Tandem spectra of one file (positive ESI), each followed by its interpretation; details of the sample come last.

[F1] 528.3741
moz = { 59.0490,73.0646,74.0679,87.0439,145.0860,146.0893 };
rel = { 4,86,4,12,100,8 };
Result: Likely formula C25H50O10 ([M+NH4]+, ion C25H54NO10+). Estimated probability 0.84. tR 15.5 min.
Peaks: 59.0490 C3H7O+; 73.0646 C4H9O+; 87.0439 C4H7O2+; 145.0860 C7H13O3+

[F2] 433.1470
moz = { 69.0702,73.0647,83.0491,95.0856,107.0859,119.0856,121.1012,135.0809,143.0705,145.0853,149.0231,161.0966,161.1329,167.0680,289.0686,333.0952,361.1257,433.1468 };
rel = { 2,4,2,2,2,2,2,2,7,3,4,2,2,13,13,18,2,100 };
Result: Tentative composition C20H26NaO9+. Estimated probability 0.66. tR 15.5 min.
Peaks: 69.0702 C5H9+; 73.0647 C4H9O+; 83.0491 C5H7O+; 95.0856 C7H11+; 107.0859 C8H11+; 119.0856 C9H11+; 121.1012 C9H13+; 135.0809 C9H11O+; 143.0705 C7H11O3+; 145.0853 C7H13O3+; 149.0231 C8H5O3+; 161.0966 C11H13O+; 161.1329 C12H17+; 167.0680 C7H12NaO3+; 289.0686 C13H14NaO6+; 361.1257 C17H22NaO7+ loss of C3H4O2; 433.1468 precursor

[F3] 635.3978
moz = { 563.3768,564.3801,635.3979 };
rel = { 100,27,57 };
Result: Likely formula C30H60O12 ([M+Na]+, ion C30H60NaO12+). A better scan would help confirm this. Estimated probability 0.87. tR 15.6 min.

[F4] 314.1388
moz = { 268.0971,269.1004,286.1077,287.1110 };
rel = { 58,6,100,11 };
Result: [M+H]+ of C18H19NO4, probably Coumarin 314, CCOC(=O)c1cc2cc3c4c(c2oc1=O)CCCN4CCC3. Likely class: Coumarins and derivatives. Estimated probability 0.86. tR 15.6 min.
Ranked candidates for C18H19NO4 [M+H]+: 0.86 Coumarin 314, CCOC(=O)c1cc2cc3c4c(c2oc1=O)CCCN4CCC3; 0.14 other
Peaks: 268.0971 C16H14NO3+ loss of C2H6O; 286.1077 C16H16NO4+ loss of C2H4

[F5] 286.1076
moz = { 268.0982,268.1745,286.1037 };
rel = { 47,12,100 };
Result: The ion is C16H16NO4+. A better scan would help confirm this. tR 15.6 min.

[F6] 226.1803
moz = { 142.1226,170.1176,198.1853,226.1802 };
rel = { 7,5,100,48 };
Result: Tentatively 5-(dibutylamino)-5-oxopentanoic acid, CCCCN(CCCC)C(=O)CCCC(=O)O or a related isomer (C13H25NO3, [M+H-H2O]+). Estimated probability 0.52. tR 15.7 min.
Ranked candidates for C13H25NO3 [M+H-H2O]+: 0.33 5-(dibutylamino)-5-oxopentanoic acid, CCCCN(CCCC)C(=O)CCCC(=O)O; 0.06 5-[bis(2-methylpropyl)amino]-5-oxopentanoic acid, CC(C)CN(CC(C)C)C(=O)CCCC(=O)O; 0.61 other
Peaks: 142.1226 C8H16NO+ loss of C5H8O; 170.1176 C9H16NO2+ loss of C4H8; 198.1853 C12H24NO+ loss of CO; 226.1802 precursor

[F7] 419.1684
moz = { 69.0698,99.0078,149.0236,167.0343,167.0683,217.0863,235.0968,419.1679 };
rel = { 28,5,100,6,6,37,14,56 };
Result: Tentative composition C22H27O8+. Estimated probability 0.66. tR 15.8 min.
Peaks: 69.0698 C5H9+; 99.0078 C4H3O3+; 149.0236 C8H5O3+; 167.0343 C8H7O4+; 217.0863 C13H13O3+; 235.0968 C13H15O4+; 419.1679 precursor

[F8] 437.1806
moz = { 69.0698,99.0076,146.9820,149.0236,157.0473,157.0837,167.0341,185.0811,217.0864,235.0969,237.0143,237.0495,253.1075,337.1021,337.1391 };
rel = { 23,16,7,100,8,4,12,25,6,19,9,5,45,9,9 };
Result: Tentative composition C22H29O9+. Another ion of the same compound would help confirm this. Estimated probability 0.72. tR 15.8 min.
Peaks: 69.0698 C5H9+; 99.0076 C4H3O3+; 149.0236 C8H5O3+; 167.0341 C8H7O4+; 185.0811 C9H13O4+; 217.0864 C13H13O3+; 235.0969 C13H15O4+; 253.1075 C13H17O5+

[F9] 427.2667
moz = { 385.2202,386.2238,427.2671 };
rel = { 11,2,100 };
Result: Likely formula C21H40O7 ([M+Na]+, ion C21H40NaO7+). Another ion of the same compound would help confirm this. Estimated probability 0.85. tR 15.8 min.
Peaks: 385.2202 C18H34NaO7+ loss of C3H6; 427.2671 precursor

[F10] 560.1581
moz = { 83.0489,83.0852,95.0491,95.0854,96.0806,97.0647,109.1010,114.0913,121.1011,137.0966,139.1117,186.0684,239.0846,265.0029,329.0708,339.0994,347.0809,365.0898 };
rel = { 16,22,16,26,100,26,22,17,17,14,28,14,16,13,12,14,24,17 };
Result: By mass alone: 139.1117 C9H15O+, 121.1011 C9H13+, 114.0913 C6H12NO+, 109.1010 C8H13+, 97.0647 C6H9O+, 96.0806 C6H10N+, 95.0854 C7H11+, 95.0491 C6H7O+, 83.0852 C6H11+, 83.0489 C5H7O+. tR 15.8 min.

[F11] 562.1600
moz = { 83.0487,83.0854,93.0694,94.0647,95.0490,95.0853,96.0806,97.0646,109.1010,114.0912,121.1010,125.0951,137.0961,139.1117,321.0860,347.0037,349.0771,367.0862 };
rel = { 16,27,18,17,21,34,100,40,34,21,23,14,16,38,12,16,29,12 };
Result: By mass alone: 139.1117 C9H15O+, 137.0961 C9H13O+, 121.1010 C9H13+, 114.0912 C6H12NO+, 109.1010 C8H13+, 97.0646 C6H9O+, 96.0806 C6H10N+, 95.0853 C7H11+, 95.0490 C6H7O+, 94.0647 C6H8N+, 93.0694 C7H9+, 83.0854 C6H11+, 83.0487 C5H7O+. tR 15.9 min.

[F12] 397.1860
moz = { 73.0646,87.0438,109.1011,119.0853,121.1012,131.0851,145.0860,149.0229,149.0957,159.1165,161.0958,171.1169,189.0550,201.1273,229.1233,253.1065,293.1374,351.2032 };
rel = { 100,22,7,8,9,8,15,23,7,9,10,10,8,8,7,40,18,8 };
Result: Formula candidates: C20H29O8+, score 0.80. If right, neutral C20H28O8, [M+H]+. Under C20H29O8+: fragments: 293.1374 C16H21O5+, 253.1065 C13H17O5+, 201.1273 C14H17O+, 189.0550 C11H9O3+, 171.1169 C13H15+, 161.0958 C11H13O+, 159.1165 C12H15+, 149.0957 C10H13O+, 149.0229 C8H5O3+, 145.0860 C7H13O3+, 131.0851 C10H11+, 121.1012 C9H13+, 119.0853 C9H11+, 109.1011 C8H13+, 87.0438 C4H7O2+, 73.0646 C4H9O+. tR 15.9 min.

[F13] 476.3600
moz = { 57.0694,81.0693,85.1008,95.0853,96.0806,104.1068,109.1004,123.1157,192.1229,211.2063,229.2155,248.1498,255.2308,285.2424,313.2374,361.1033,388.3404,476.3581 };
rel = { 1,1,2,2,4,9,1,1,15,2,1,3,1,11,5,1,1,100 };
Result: Tentative composition C25H50NO7+. Estimated probability 0.61. tR 16.0 min.
Ranked candidates for C25H49NO7 [M+H]+: 0.15 CCCCCCCCCCCCCC(=O)OCC(O)COCC(OCC[N+](C)(C)C)C(=O)[O-] (in silico); 0.85 other
Peaks: 57.0694 C4H9+; 81.0693 C6H9+; 85.1008 C6H13+; 95.0853 C7H11+; 96.0806 C6H10N+; 104.1068 C5H14NO+; 109.1004 C8H13+; 123.1157 C9H15+; 192.1229 C8H18NO4+; 211.2063 C14H27O+; 229.2155 C14H29O2+; 248.1498 C11H22NO5+; 255.2308 C16H31O2+; 285.2424 C17H33O3+; 313.2374 C18H33O4+; 388.3404 C22H46NO4+ loss of C3H4O3; 476.3581 precursor

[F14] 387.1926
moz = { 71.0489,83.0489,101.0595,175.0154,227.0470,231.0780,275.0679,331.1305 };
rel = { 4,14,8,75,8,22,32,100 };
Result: Neutral losses: C4H8 to 331.1305. Formula candidates: C19H32O6P+, score 0.53; C24H28NaO3+, score 0.09. Under C19H32O6P+: assigned ions: 331.1305 C15H24O6P+, 275.0679 C11H16O6P+, 231.0780 C10H16O4P+, 227.0470 C10H12O4P+, 175.0154 C6H8O4P+, 101.0595 C5H9O2+, 83.0489 C5H7O+, 71.0489 C4H7O+. tR 16.1 min.

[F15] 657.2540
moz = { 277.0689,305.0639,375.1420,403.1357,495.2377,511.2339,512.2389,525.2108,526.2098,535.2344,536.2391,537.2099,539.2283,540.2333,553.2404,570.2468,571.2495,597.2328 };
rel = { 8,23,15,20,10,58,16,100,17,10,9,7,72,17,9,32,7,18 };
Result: Neutral losses: C2H4O2 to 597.2328, C5H8O4 to 525.2108. tR 16.1 min.

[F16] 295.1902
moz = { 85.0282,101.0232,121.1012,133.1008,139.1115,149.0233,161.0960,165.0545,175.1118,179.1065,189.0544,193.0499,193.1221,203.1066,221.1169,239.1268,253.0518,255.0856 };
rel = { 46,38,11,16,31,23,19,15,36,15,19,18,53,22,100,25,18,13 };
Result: Likely formula C17H26O4 ([M+H]+, ion C17H27O4+). Estimated probability 0.84. tR 16.1 min.
Peaks: 85.0282 C4H5O2+; 101.0232 C4H5O3+; 121.1012 C9H13+; 133.1008 C10H13+; 139.1115 C9H15O+; 149.0233 C8H5O3+; 161.0960 C11H13O+; 165.0545 C9H9O3+; 175.1118 C12H15O+; 179.1065 C11H15O2+; 193.1221 C12H17O2+; 221.1169 C13H17O3+ loss of C4H10O; 239.1268 C13H19O4+ loss of C4H8

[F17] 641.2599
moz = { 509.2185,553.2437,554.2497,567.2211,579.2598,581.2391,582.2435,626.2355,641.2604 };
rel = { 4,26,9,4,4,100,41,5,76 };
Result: Likely formula C35H36N4O8 ([M+H]+, ion C35H37N4O8+). Estimated probability 0.80. tR 16.2 min.
Peaks: 509.2185 C30H29N4O4+; 553.2437 C32H33N4O5+ loss of C3H4O3; 567.2211 C32H31N4O6+ loss of C3H6O2; 579.2598 C34H35N4O5+ loss of CH2O3; 581.2391 C33H33N4O6+ loss of C2H4O2; 641.2604 precursor

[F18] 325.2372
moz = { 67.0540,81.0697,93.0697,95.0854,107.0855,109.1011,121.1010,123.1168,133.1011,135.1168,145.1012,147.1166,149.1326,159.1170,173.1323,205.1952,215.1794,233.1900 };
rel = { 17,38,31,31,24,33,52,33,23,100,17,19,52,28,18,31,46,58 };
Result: Probably MG 16:3, C19H32O4, as [M+H]+. Estimated probability 0.88. tR 16.2 min.
Peaks: 67.0540 C5H7+; 81.0697 C6H9+; 93.0697 C7H9+; 95.0854 C7H11+; 107.0855 C8H11+; 109.1011 C8H13+; 121.1010 C9H13+; 123.1168 C9H15+; 133.1011 C10H13+; 135.1168 C10H15+; 145.1012 C11H13+; 147.1166 C11H15+; 149.1326 C11H17+; 159.1170 C12H15+; 173.1323 C13H17+; 205.1952 C15H25+; 215.1794 C16H23+; 233.1900 C16H25O+ loss of C3H8O3

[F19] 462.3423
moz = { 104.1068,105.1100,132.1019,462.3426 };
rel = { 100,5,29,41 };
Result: Tentatively LDGCC 14:0, CCCCCCCCCCCCCC(=O)OCC(O)COC(OCC[N+](C)(C)C)C(=O)[O-] or a related isomer (C24H47NO7, [M+H]+). Estimated probability 0.63. tR 16.2 min.
Ranked candidates for C24H47NO7 [M+H]+: 0.63 LDGCC 14:0, CCCCCCCCCCCCCC(=O)OCC(O)COC(OCC[N+](C)(C)C)C(=O)[O-]; 0.37 other
Peaks: 104.1068 C5H14NO+; 132.1019 C6H14NO2+; 462.3426 precursor

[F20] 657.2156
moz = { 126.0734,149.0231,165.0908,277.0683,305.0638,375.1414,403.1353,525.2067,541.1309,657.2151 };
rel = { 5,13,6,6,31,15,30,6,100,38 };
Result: Likely formula C31H38O14 ([M+Na]+, ion C31H38NaO14+). Estimated probability 0.78. tR 16.3 min.
Peaks: 149.0231 C8H5O3+; 165.0908 C10H13O2+; 277.0683 C12H14NaO6+; 305.0638 C13H14NaO7+; 375.1414 C18H24NaO7+; 403.1353 C19H24NaO8+; 541.1309 C25H26NaO12+; 657.2151 precursor

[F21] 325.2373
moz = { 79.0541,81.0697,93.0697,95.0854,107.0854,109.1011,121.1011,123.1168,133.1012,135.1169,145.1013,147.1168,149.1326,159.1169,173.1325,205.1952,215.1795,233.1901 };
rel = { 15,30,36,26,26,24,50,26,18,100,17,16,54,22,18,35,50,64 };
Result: Probably MG 16:3, C19H32O4, as [M+H]+. Estimated probability 0.88. tR 16.5 min.
Peaks: 79.0541 C6H7+; 81.0697 C6H9+; 93.0697 C7H9+; 95.0854 C7H11+; 107.0854 C8H11+; 109.1011 C8H13+; 121.1011 C9H13+; 123.1168 C9H15+; 133.1012 C10H13+; 135.1169 C10H15+; 145.1013 C11H13+; 147.1168 C11H15+; 149.1326 C11H17+; 159.1169 C12H15+; 173.1325 C13H17+; 205.1952 C15H25+; 215.1795 C16H23+; 233.1901 C16H25O+ loss of C3H8O3

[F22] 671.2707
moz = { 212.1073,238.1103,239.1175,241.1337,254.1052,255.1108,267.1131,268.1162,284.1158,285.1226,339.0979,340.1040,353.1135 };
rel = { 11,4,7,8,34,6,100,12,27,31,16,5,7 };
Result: Tentative composition C36H39N4O9+. Estimated probability 0.58. tR 16.5 min.
Peaks: 212.1073 C14H14NO+; 239.1175 C15H15N2O+; 241.1337 C15H17N2O+; 254.1052 C15H14N2O2+•; 267.1131 C16H15N2O2+; 284.1158 C16H16N2O3+•; 285.1226 C16H17N2O3+; 339.0979 C18H15N2O5+; 353.1135 C19H17N2O5+

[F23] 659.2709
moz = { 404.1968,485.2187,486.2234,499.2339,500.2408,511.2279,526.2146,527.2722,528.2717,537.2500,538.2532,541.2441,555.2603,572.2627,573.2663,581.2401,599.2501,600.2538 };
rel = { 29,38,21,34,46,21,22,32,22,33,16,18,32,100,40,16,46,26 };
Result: Likely formula C35H38N4O9 ([M+H]+, ion C35H39N4O9+). Estimated probability 0.76. tR 16.6 min.
Peaks: 404.1968 C24H26N3O3+; 485.2187 C28H29N4O4+; 486.2234 C25H32N3O7+; 499.2339 C29H31N4O4+; 528.2717 C31H36N4O4+•; 537.2500 C32H33N4O4+; 555.2603 C32H35N4O5+; 572.2627 C34H38NO7+ loss of CHN3O2; 599.2501 C33H35N4O7+ loss of C2H4O2

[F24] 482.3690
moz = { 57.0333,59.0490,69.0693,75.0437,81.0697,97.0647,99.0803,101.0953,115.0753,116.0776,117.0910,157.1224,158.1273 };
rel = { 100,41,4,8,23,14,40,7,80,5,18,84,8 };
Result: Likely formula C24H48O8 ([M+NH4]+, ion C24H52NO8+). Likely class: Organooxygen compounds. Estimated probability 0.89. tR 16.6 min.
Ranked candidates for C24H48O8 [M+NH4]+: 0.22 C=CCOCC(C)OCC(C)OCC(C)OCC(C)OCC(C)OCC(C)OCC(C)O (in silico); 0.78 other
Peaks: 57.0333 C3H5O+; 59.0490 C3H7O+; 69.0693 C5H9+; 75.0437 C3H7O2+; 81.0697 C6H9+; 97.0647 C6H9O+; 99.0803 C6H11O+; 101.0953 C6H13O+; 115.0753 C6H11O2+; 117.0910 C6H13O2+; 157.1224 C9H17O2+

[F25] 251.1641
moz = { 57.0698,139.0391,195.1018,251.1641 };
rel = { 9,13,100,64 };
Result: [M+H]+ of C15H22O3; best candidate, uncertain: 3,5-Di-Tert-Butyl-4-Hydroxybenzoic Acid, CC(C)(C)c1cc(C(=O)O)cc(C(C)(C)C)c1O. Estimated probability 0.57. tR 16.7 min.
Ranked candidates for C15H22O3 [M+H]+: 0.57 3,5-Di-Tert-Butyl-4-Hydroxybenzoic Acid, CC(C)(C)c1cc(C(=O)O)cc(C(C)(C)C)c1O; 0.43 other
Peaks: 57.0698 C4H9+; 139.0391 C7H7O3+; 195.1018 C11H15O3+ loss of C4H8; 251.1641 precursor

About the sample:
Source given for the study: environmental samples
MS platform: Q Exactive
Preparation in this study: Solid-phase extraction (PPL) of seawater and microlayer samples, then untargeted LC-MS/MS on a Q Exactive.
Sample metadata: material: dissolved organic matter; setting: seaspray mesocosm; extract: solid-phase extraction (PPL)
Project: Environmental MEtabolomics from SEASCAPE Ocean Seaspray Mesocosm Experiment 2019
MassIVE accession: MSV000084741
